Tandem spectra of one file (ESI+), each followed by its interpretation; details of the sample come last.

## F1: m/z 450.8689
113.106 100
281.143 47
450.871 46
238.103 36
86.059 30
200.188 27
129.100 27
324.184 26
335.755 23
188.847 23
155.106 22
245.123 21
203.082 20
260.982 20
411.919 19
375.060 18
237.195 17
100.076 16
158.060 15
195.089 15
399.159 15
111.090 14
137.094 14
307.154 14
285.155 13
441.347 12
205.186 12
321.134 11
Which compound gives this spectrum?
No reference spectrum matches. No formula scored well. The spectrum may be mixed. Eluted at 11.7 min. Collision energy 15.

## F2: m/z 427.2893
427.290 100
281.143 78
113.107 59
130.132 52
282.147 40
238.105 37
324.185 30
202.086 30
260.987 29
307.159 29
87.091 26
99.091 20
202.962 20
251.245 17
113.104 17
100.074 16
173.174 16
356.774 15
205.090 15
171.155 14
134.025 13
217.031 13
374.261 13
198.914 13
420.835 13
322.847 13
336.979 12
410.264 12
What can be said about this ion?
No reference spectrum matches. No formula scored well. Mass differences fit NH3 to 410.264. Eluted at 11.7 min. Collision energy 15.

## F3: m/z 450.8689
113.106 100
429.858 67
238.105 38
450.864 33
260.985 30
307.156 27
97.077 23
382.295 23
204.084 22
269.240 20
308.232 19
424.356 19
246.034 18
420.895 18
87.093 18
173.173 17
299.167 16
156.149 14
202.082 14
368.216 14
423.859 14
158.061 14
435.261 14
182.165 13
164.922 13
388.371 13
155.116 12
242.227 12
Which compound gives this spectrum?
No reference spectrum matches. No formula scored well. The spectrum may be mixed. Eluted at 11.7 min. Collision energy 15.

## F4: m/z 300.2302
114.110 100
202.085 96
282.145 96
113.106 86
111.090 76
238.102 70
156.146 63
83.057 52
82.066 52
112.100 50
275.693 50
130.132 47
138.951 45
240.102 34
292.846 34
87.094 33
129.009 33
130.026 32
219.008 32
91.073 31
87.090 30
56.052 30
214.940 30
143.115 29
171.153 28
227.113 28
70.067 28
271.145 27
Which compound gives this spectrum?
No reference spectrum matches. No formula scored well. The spectrum may be mixed. Eluted at 11.7 min. Collision energy 15.

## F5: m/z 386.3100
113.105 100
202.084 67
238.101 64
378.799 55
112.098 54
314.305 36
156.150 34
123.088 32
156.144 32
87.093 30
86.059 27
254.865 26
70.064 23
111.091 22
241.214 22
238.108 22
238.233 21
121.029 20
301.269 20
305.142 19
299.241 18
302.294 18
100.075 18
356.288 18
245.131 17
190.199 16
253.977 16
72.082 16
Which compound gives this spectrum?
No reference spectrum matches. No formula scored well. The spectrum may be mixed. Eluted at 11.7 min. Collision energy 15.

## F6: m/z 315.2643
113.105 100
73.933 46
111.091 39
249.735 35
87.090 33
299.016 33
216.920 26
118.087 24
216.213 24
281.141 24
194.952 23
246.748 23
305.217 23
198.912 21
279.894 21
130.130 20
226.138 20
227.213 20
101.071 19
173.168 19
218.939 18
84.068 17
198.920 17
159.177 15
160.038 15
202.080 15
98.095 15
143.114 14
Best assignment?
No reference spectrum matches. No formula scored well. The spectrum may be mixed. Eluted at 11.7 min. Collision energy 15.

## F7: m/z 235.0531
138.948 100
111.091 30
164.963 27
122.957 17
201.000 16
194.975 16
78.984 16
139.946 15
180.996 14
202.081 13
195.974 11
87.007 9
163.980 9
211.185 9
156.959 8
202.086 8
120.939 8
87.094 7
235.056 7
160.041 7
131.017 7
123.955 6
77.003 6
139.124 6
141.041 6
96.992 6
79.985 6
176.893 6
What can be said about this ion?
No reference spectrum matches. No formula scored well. Eluted at 11.8 min. Collision energy 15.

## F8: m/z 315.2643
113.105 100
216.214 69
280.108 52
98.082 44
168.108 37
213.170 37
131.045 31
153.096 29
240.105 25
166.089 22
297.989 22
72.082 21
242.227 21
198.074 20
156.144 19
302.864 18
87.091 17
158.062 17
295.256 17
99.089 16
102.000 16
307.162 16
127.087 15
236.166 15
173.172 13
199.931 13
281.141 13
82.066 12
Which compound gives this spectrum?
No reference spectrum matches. No formula scored well. The spectrum may be mixed. Eluted at 11.7 min. Collision energy 15.

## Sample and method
MS platform: Waters SYNAPT G2-S
